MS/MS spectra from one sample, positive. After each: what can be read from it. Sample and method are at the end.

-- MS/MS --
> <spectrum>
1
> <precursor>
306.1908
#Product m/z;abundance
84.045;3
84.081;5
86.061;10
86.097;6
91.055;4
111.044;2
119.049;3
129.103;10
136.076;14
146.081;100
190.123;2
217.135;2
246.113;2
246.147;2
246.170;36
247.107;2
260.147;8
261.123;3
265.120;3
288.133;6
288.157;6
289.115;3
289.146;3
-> Losses from the precursor: C2H4O2 to 246.170. Low-mass fragments fit 146.081 C6H12NO3+, 86.097 C5H12N+, 86.061 C4H8NO+. Candidate ion formulas, none certain: C14H28NO6+, score 0.70. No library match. Retention 2.5 min.

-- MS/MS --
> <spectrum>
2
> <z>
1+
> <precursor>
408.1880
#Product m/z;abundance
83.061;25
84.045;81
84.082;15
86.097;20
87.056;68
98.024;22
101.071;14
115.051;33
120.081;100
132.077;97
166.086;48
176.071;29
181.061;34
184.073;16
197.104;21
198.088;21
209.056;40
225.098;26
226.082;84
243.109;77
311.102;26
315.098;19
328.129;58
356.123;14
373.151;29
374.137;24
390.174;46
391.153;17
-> Likely Asn-Gln-Phe, NC(=O)CCC(NC(=O)C(N)CC(N)=O)C(=O)NC(Cc1ccccc1)C(=O)O or a close isomer (C18H25N5O6, [M+H]+). Retention 2.5 min.
Assigned peaks: 373.151 C18H21N4O5+ (loss of H2O + NH3); 328.129 C17H18N3O4+ (loss of CH8N2O2); 315.098 C16H15N2O5+ (loss of C2H11N3O); 311.102 C15H13N5O3+•; 243.109 C9H15N4O4+; 226.082 C9H12N3O4+; 225.098 C9H13N4O3+; 209.056 C9H9N2O4+; 198.088 C8H12N3O3+; 197.104 C8H13N4O2+; 184.073 C7H10N3O3+; 181.061 C8H9N2O3+; 176.071 C10H10NO2+; 166.086 C9H12NO2+; 132.077 C4H10N3O2+; 120.081 C8H10N+; 115.051 C4H7N2O2+; 101.071 C4H9N2O+; 98.024 C4H4NO2+; 87.056 C3H7N2O+; 86.097 C5H12N+; 84.082 C5H10N+; 84.045 C4H6NO+; 83.061 C4H7N2+
Possible structures for C18H25N5O6 [M+H]+ (probability): 0.74 Asn-Gln-Phe, NC(=O)CCC(NC(=O)C(N)CC(N)=O)C(=O)NC(Cc1ccccc1)C(=O)O; 0.26 not listed

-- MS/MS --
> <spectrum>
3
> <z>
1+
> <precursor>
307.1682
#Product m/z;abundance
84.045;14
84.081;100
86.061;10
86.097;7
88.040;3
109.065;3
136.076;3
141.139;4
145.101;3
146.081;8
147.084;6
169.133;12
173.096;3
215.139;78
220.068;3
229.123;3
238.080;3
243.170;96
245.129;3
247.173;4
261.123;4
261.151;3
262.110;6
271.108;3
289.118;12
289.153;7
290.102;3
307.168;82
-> Candidate ion formulas, none certain: C13H27N2O4S+, score 0.59. The first would be C13H26N2O4S as [M+H]+. Assuming C13H27N2O4S+: assigned ions: 243.170 C12H23N2O3+, 215.139 C10H19N2O3+, 169.133 C9H17N2O+, 147.084 C7H15OS+, 146.081 C6H12NO3+, 86.097 C5H12N+, 86.061 C4H8NO+, 84.081 C5H10N+, 84.045 C4H6NO+. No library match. Retention 2.5 min.

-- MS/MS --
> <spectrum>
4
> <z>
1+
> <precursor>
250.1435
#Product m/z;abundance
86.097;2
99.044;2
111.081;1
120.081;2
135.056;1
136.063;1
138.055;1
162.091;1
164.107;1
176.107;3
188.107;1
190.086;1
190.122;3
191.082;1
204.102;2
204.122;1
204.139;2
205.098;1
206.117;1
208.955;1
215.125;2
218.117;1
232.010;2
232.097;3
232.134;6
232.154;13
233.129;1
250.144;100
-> The ion is C14H20NO3+. Retention 2.3 min.
Assigned peaks: 250.144 precursor; 232.134 C14H18NO2+ (loss of H2O); 204.139 C13H18NO+ (loss of CH2O2); 204.102 C12H14NO2+ (loss of C2H6O); 190.122 C12H16NO+ (loss of C2H4O2); 190.086 C11H12NO2+ (loss of C3H8O); 188.107 C12H14NO+ (loss of C2H6O2); 176.107 C11H14NO+ (loss of C3H6O2); 164.107 C10H14NO+ (loss of C4H6O2); 162.091 C10H12NO+ (loss of C4H8O2); 138.055 C7H8NO2+; 120.081 C8H10N+; 111.081 C7H11O+; 99.044 C5H7O2+; 86.097 C5H12N+

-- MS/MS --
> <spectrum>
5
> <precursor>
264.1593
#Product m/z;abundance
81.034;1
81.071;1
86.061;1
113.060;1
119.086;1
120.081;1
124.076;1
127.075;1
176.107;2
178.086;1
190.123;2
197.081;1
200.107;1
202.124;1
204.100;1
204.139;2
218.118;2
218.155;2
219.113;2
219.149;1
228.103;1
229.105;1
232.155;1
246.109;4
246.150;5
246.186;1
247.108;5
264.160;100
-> Ion C15H22NO3+, likely [M+H]+ of C15H21NO3; structure open. Retention 2.6 min.
Assigned peaks: 264.160 precursor; 246.150 C15H20NO2+ (loss of H2O); 218.155 C14H20NO+ (loss of CH2O2); 218.118 C13H16NO2+ (loss of C2H6O); 204.139 C13H18NO+ (loss of C2H4O2); 202.124 C13H16NO+ (loss of C2H6O2); 200.107 C13H14NO+ (loss of C2H8O2); 190.123 C12H16NO+ (loss of C3H6O2); 178.086 C10H12NO2+ (loss of C5H10O); 176.107 C11H14NO+ (loss of C4H8O2); 127.075 C7H11O2+; 124.076 C7H10NO+; 120.081 C8H10N+; 119.086 C9H11+; 113.060 C6H9O2+; 86.061 C4H8NO+; 81.071 C6H9+; 81.034 C5H5O+

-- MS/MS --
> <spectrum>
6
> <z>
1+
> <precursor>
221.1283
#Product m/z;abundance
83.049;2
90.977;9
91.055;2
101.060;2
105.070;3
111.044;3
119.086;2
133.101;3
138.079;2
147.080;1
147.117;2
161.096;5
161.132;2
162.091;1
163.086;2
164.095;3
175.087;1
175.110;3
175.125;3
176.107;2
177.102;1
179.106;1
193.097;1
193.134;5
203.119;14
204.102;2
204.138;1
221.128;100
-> Best ion formula, uncertain: C12H17N2O2+. Retention 2.4 min.
Assigned peaks: 221.128 precursor; 204.102 C12H14NO2+ (loss of NH3); 203.119 C12H15N2O+ (loss of H2O); 193.134 C11H17N2O+ (loss of CO); 193.097 C10H13N2O2+ (loss of C2H4); 177.102 C10H13N2O+ (loss of C2H4O); 176.107 C11H14NO+ (loss of CH3NO); 175.087 C10H11N2O+ (loss of C2H6O); 164.095 C9H12N2O+•; 163.086 C9H11N2O+ (loss of C3H6O); 162.091 C10H12NO+ (loss of C2H5NO); 161.096 C11H13O+ (loss of CH4N2O); 147.117 C11H15+ (loss of CH2N2O2); 147.080 C10H11O+ (loss of C2H6N2O); 138.079 C7H10N2O+•; 119.086 C9H11+; 111.044 C6H7O2+; 105.070 C8H9+; 101.060 C5H9O2+; 91.055 C7H7+; 83.049 C5H7O+

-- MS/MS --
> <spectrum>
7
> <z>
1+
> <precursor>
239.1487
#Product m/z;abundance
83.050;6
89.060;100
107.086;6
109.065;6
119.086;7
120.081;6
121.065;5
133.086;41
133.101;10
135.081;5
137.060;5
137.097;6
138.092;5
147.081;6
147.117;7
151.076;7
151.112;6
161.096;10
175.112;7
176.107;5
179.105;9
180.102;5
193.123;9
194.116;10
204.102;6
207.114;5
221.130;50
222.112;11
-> Low-mass fragments fit 138.092 C8H12NO+, 137.097 C9H13O+, 135.081 C9H11O+, 120.081 C8H10N+, 119.086 C9H11+, 109.065 C7H9O+, 107.086 C8H11+, 89.060 C4H9O2+. Possible markers: 89.060 (polyethylene glycol unit). No confident formula. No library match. Retention 2.6 min.

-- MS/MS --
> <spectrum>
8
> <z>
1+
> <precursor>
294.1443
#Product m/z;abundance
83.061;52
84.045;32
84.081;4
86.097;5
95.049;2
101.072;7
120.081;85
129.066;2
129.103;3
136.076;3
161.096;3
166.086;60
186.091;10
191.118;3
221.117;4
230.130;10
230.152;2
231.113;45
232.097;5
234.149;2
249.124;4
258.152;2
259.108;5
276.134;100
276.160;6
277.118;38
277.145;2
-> [M+H]+ of C14H19N3O4; a weak lead is Gln-Phe, NC(=O)CCC(N)C(=O)NC(Cc1ccccc1)C(=O)O or something close to it. Likely class: Carboxylic acids and derivatives. Retention 2.4 min.
Assigned peaks: 277.118 C14H17N2O4+ (loss of NH3); 276.134 C14H18N3O3+ (loss of H2O); 259.108 C14H15N2O3+ (loss of H2O + NH3); 232.097 C13H14NO3+ (loss of CH6N2O); 231.113 C13H15N2O2+ (loss of CH5NO2); 230.130 C13H16N3O+ (loss of CH2O2 + H2O); 186.091 C12H12NO+; 166.086 C9H12NO2+; 120.081 C8H10N+; 101.072 C4H9N2O+; 86.097 C5H12N+; 84.081 C5H10N+; 84.045 C4H6NO+; 83.061 C4H7N2+
Possible structures for C14H19N3O4 [M+H]+ (probability): 0.68 Gln-Phe, NC(=O)CCC(N)C(=O)NC(Cc1ccccc1)C(=O)O; 0.32 not listed

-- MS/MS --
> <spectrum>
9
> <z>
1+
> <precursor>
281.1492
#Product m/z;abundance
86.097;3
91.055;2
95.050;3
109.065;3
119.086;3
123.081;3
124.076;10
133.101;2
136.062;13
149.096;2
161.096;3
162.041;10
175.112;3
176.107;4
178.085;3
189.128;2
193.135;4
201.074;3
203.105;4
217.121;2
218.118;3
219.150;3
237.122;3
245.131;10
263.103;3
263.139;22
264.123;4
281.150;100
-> Best ion formula, uncertain: C14H21N2O4+. Retention 2.4 min.

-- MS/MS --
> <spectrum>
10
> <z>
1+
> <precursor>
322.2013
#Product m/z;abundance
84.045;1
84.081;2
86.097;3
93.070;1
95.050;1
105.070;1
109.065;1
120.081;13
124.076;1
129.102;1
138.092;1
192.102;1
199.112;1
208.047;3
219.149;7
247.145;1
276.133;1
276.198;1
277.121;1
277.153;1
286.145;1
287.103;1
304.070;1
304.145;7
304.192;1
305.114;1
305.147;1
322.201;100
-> The ion is C18H28NO4+. This scan alone may not settle the call. Retention 2.6 min.

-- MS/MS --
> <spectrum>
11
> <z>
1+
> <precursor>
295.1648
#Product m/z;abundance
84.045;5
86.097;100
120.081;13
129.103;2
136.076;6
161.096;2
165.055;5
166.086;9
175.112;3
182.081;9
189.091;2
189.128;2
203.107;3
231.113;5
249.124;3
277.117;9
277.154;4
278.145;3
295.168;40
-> [M+H]+ of C15H22N2O4; a weak lead is H-Leu-Tyr-OH, CC(C)CC(N)C(=O)NC(Cc1ccc(O)cc1)C(=O)O or something close to it. Likely class: Carboxylic acids and derivatives. Retention 2.6 min.
Assigned peaks: 295.168 precursor; 231.113 C13H15N2O2+ (loss of C2H8O2); 182.081 C9H12NO3+; 166.086 C9H12NO2+; 165.055 C9H9O3+; 136.076 C8H10NO+; 120.081 C8H10N+; 86.097 C5H12N+; 84.045 C4H6NO+
Possible structures for C15H22N2O4 [M+H]+ (probability): 0.54 H-Leu-Tyr-OH, CC(C)CC(N)C(=O)NC(Cc1ccc(O)cc1)C(=O)O; 0.11 Ile-Tyr, CCC(C)C(N)C(=O)NC(Cc1ccc(O)cc1)C(=O)O; 0.35 not listed

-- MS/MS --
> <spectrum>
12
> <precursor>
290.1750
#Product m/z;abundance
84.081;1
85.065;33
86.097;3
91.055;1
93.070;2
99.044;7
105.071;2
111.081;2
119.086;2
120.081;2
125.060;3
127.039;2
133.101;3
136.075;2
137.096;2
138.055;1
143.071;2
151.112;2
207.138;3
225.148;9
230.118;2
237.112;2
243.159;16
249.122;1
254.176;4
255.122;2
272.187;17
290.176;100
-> Best ion formula, uncertain: C17H24NO3+. Retention 2.7 min.
Assigned peaks: 290.176 precursor; 230.118 C14H16NO2+ (loss of C3H8O); 225.148 C13H21O3+ (loss of C4H3N); 207.138 C13H19O2+ (loss of C4H5NO); 151.112 C10H15O+; 143.071 C7H11O3+; 138.055 C7H8NO2+; 137.096 C9H13O+; 136.075 C8H10NO+; 127.039 C6H7O3+; 125.060 C7H9O2+; 120.081 C8H10N+; 119.086 C9H11+; 111.081 C7H11O+; 105.071 C8H9+; 99.044 C5H7O2+; 93.070 C7H9+; 91.055 C7H7+; 86.097 C5H12N+; 85.065 C5H9O+; 84.081 C5H10N+

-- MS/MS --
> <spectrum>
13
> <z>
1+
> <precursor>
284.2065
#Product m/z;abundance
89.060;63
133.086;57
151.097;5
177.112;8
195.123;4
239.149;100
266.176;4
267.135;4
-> Tentatively 3,6,9,12,15-Pentaoxaheptadecan-1-ol, CCOCCOCCOCCOCCOCCO (C12H26O6, [M+NH4]+). Retention 2.5 min.
Assigned peaks: 239.149 C10H23O6+ (loss of C2H7N); 195.123 C8H19O5+ (loss of C4H11NO); 151.097 C6H15O4+; 89.060 C4H9O2+
Possible structures for C12H26O6 [M+NH4]+ (probability): 0.54 3,6,9,12,15-Pentaoxaheptadecan-1-ol, CCOCCOCCOCCOCCOCCO; 0.46 not listed

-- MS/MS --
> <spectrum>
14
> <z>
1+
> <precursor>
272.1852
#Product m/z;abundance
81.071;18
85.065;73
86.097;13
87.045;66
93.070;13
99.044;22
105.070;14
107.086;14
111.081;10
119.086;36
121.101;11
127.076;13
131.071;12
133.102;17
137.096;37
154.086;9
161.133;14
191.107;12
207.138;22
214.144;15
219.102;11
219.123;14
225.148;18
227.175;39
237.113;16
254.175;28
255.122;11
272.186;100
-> Best ion formula, uncertain: C14H26NO4+. Retention 2.5 min.
Assigned peaks: 272.186 precursor; 254.175 C14H24NO3+ (loss of H2O); 214.144 C11H20NO3+ (loss of C3H6O); 207.138 C13H19O2+ (loss of CH7NO2); 191.107 C12H15O2+ (loss of C2H11NO2); 161.133 C12H17+; 154.086 C8H12NO2+; 137.096 C9H13O+; 131.071 C6H11O3+; 127.076 C7H11O2+; 121.101 C9H13+; 119.086 C9H11+; 111.081 C7H11O+; 107.086 C8H11+; 105.070 C8H9+; 99.044 C5H7O2+; 93.070 C7H9+; 87.045 C4H7O2+; 86.097 C5H12N+; 85.065 C5H9O+; 81.071 C6H9+

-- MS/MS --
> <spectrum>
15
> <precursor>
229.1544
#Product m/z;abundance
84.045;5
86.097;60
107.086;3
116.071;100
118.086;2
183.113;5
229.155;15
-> [M+H]+ of C11H20N2O3; a weak lead is H-Ile-Pro-OH, CCC(C)C(N)C(=O)N1CCCC1C(=O)O or something close to it. Retention 2.3 min.
Assigned peaks: 229.155 precursor; 183.113 C9H15N2O2+ (loss of C2H6O); 116.071 C5H10NO2+; 86.097 C5H12N+; 84.045 C4H6NO+
Possible structures for C11H20N2O3 [M+H]+ (probability): 0.18 H-Ile-Pro-OH, CCC(C)C(N)C(=O)N1CCCC1C(=O)O; 0.14 Leucylproline, CC(C)CC(N)C(=O)N1CCCC1C(=O)O; 0.68 not listed

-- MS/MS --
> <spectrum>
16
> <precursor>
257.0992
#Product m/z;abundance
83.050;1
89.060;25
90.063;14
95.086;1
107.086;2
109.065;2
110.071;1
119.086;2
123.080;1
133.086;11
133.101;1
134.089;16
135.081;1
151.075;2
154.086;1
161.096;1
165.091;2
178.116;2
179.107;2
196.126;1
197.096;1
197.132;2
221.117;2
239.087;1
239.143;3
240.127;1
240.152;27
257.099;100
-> The ion is C10H18NaO6+. Another ion of the same compound would help confirm this. Retention 2.4 min.

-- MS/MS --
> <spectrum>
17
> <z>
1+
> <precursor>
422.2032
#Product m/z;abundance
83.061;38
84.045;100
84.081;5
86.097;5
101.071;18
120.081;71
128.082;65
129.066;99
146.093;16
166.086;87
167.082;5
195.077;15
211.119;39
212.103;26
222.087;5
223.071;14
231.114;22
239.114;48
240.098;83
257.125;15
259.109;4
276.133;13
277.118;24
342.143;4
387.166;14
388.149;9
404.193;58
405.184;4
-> Likely Gln-Gln-Phe, NC(=O)CCC(N)C(=O)NC(CCC(N)=O)C(=O)NC(Cc1ccccc1)C(=O)O or a close isomer (C19H27N5O6, [M+H]+). Retention 2.6 min.
Assigned peaks: 404.193 C19H26N5O5+ (loss of H2O); 277.118 C14H17N2O4+; 259.109 C14H15N2O3+; 257.125 C10H17N4O4+; 240.098 C10H14N3O4+; 239.114 C10H15N4O3+; 231.114 C13H15N2O2+; 223.071 C10H11N2O4+; 212.103 C9H14N3O3+; 195.077 C9H11N2O3+; 167.082 C8H11N2O2+; 166.086 C9H12NO2+; 146.093 C5H12N3O2+; 129.066 C5H9N2O2+; 128.082 C5H10N3O+; 120.081 C8H10N+; 101.071 C4H9N2O+; 86.097 C5H12N+; 84.081 C5H10N+; 84.045 C4H6NO+; 83.061 C4H7N2+
Possible structures for C19H27N5O6 [M+H]+ (probability): 0.72 Gln-Gln-Phe, NC(=O)CCC(N)C(=O)NC(CCC(N)=O)C(=O)NC(Cc1ccccc1)C(=O)O; 0.28 not listed

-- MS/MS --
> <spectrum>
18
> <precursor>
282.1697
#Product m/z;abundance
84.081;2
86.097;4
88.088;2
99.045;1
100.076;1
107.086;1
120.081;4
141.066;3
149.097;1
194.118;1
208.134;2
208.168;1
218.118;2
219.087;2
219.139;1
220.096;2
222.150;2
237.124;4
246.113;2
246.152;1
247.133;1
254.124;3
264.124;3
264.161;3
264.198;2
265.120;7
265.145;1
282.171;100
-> The ion is C15H24NO4+. Retention 2.7 min.
Assigned peaks: 282.171 precursor; 247.133 C15H19O3+ (loss of H2O + NH3); 222.150 C13H20NO2+ (loss of C2H4O2); 220.096 C12H14NO3+ (loss of C3H10O); 219.139 C14H19O2+ (loss of CH5NO2); 218.118 C13H16NO2+ (loss of C2H8O2); 208.134 C12H18NO2+ (loss of C3H6O2); 194.118 C11H16NO2+ (loss of C4H8O2); 149.097 C10H13O+; 120.081 C8H10N+; 107.086 C8H11+; 100.076 C5H10NO+; 99.045 C5H7O2+; 86.097 C5H12N+; 84.081 C5H10N+

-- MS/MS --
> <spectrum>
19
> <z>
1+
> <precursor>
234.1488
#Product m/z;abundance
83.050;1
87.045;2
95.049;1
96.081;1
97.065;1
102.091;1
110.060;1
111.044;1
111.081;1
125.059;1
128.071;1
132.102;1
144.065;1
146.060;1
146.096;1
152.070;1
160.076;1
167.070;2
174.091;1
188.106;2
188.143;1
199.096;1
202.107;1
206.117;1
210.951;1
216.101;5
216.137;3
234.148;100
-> The ion is C14H20NO2+. Retention 2.6 min.

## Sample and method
Source given for the study: environmental samples
Instrument: Q Exactive
Preparation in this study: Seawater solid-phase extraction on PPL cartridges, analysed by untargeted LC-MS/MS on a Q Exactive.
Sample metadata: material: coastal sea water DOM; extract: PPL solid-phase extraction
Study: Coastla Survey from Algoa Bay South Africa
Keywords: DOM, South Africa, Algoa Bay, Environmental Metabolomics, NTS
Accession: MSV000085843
